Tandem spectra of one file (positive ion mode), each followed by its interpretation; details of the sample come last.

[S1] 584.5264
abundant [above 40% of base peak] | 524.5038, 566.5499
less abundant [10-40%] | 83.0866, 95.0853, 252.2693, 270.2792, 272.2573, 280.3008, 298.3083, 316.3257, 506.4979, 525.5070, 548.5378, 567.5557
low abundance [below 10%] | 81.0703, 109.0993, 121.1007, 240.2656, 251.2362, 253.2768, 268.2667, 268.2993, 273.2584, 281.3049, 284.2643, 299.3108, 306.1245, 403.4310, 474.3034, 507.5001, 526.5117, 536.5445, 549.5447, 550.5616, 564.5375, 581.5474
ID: Ion formula probably C35H70NO5+. Retention 518 s.

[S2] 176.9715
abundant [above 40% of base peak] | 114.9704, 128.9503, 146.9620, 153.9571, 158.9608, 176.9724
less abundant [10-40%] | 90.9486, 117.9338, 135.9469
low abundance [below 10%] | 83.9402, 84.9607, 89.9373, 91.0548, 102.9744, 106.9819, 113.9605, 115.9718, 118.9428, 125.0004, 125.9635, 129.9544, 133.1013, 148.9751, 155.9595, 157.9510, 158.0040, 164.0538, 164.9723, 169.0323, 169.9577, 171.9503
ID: Likely inorganic or metal-containing ion. Retention 622 s.

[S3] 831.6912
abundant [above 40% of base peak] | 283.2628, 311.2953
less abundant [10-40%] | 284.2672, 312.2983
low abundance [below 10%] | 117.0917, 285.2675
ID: Ion formula probably C48H95O10+. This ion alone may not settle the call. Retention 707 s.
Peaks:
283.2628: C18H35O2+
311.2953: C20H39O2+

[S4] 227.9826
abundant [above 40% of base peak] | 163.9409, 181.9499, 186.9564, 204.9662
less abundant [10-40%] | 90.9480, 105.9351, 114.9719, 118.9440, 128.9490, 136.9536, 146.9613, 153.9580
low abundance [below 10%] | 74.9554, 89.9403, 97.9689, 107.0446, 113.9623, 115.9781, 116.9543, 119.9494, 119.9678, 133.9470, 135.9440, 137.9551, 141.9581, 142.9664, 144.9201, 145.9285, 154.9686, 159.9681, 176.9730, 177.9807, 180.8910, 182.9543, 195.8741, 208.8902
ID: Likely inorganic or metal-containing ion. Retention 623 s.

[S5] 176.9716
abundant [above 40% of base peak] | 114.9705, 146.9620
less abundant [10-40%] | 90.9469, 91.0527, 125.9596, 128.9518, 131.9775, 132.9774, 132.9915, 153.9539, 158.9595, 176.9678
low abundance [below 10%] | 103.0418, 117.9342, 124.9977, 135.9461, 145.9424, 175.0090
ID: Likely inorganic or metal-containing ion. Retention 654 s.

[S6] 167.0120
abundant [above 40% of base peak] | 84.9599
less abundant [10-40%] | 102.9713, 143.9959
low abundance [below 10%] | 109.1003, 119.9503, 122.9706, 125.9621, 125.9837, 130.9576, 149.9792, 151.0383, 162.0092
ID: Likely inorganic or metal-containing ion. Retention 635 s.

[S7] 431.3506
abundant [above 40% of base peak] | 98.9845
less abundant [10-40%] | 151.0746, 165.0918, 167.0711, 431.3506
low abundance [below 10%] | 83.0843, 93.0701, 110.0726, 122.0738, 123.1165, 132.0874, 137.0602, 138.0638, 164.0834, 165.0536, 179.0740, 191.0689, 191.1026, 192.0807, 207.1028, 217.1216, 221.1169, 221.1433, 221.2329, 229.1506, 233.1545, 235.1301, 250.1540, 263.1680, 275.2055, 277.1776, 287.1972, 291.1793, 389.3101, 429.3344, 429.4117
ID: Low-mass fragments fit 137.0602 C8H9O2+, 123.1165 C9H15+. Retention 550 s.

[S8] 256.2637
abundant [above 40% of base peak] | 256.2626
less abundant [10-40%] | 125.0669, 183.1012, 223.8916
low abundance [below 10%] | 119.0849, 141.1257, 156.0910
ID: Ion formula probably C16H34NO+. This scan alone may not settle the call. Retention 718 s.

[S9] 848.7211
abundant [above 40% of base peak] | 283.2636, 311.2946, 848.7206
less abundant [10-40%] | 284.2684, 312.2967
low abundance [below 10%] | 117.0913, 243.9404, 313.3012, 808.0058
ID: [M+NH4]+ of C48H94O10; a weak lead is CCCCCCCCCCCCCCCCCC(=O)OCCOCCOCCOCCOCCOCCOCCOC(=O)CCCCCCCCCCCCCCC or something close to it. Class: Glycerolipids. Retention 711 s.
Peaks:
283.2636: C18H35O2+
311.2946: C20H39O2+
848.7206: C48H98NO10+ (precursor)
Candidates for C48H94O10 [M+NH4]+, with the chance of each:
0.44 CCCCCCCCCCCCCCCCCC(=O)OCCOCCOCCOCCOCCOCCOCCOC(=O)CCCCCCCCCCCCCCC
0.56 other

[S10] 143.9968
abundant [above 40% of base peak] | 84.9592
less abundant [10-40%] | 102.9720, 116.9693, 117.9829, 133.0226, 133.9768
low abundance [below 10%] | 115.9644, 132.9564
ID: Likely inorganic or metal-containing ion. Retention 771 s.

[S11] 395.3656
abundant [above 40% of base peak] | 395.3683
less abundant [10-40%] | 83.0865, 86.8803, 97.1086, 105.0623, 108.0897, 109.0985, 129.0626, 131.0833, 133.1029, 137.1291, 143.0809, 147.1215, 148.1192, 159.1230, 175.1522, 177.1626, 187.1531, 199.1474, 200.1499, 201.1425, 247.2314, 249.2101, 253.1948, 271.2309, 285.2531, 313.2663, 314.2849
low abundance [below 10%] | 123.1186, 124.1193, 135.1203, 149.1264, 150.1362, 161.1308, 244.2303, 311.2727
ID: Ion formula probably C29H47+. This scan alone may not settle the call. Some main peaks are unassigned, so the spectrum may be mixed. Retention 546 s.

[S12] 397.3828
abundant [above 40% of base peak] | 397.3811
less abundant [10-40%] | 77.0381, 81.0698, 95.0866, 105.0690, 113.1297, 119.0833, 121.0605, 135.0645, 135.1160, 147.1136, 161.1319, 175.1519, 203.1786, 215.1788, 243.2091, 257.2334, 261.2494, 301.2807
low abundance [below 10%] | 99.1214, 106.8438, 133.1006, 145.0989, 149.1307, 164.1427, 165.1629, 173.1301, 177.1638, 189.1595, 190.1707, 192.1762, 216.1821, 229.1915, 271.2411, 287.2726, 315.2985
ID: Composition C29H49+; not identified further. Retention 581 s.

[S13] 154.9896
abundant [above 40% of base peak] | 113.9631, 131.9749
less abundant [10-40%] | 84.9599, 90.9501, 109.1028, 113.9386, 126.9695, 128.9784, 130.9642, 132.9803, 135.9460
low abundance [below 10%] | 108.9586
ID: Likely inorganic or metal-containing ion. Retention 667 s.

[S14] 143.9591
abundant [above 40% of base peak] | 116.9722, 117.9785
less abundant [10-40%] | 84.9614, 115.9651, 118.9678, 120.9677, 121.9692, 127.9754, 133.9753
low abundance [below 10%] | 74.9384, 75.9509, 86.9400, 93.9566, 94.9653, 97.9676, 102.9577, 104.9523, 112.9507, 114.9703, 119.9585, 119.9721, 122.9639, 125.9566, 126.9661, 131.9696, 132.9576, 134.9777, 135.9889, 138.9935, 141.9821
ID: Likely inorganic or metal-containing ion. Retention 614 s.

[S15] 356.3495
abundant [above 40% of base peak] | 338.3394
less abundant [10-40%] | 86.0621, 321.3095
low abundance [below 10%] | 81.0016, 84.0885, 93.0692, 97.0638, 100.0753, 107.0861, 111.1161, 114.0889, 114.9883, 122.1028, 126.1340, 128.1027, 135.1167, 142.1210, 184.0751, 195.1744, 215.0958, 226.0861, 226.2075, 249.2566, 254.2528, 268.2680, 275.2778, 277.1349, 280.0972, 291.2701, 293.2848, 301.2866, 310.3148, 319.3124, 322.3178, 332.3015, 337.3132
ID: Mass differences fit H2O to 338.3394. Low-mass fragments fit 135.1167 C10H15+, 107.0861 C8H11+, 100.0753 C5H10NO+. Retention 715 s.

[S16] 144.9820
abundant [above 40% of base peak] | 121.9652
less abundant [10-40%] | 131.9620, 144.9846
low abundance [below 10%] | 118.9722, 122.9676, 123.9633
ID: Likely inorganic or metal-containing ion. Retention 610 s.

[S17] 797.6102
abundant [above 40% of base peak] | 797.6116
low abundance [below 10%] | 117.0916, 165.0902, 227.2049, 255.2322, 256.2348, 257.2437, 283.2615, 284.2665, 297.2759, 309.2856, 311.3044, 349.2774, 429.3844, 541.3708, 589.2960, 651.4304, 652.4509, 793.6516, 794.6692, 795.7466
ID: Ion formula probably C44H86NaO10+. This ion alone may not settle the call. Retention 539 s.

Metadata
Organism or sample type: Homo sapiens
Mass spectrometer: maXis
Preparation in this study: Fecal extracts analysed by untargeted LC-MS/MS on a Bruker maXis qTOF mass spectrometer.
Study design: Fecal samples from American Gut participants were profiled by untargeted LC-MS/MS to demonstrate feature-based molecular networking. Participants are grouped by how many types of plants they eat per week, and other lifestyle factors are recorded.
Method: maXis qTOF LC-MS/MS
Plant types per week: fewer than 5
Material: feces
Dataset: Feature-Based Molecular Networking Workshop - American Gut subset with metadata for plant consumption
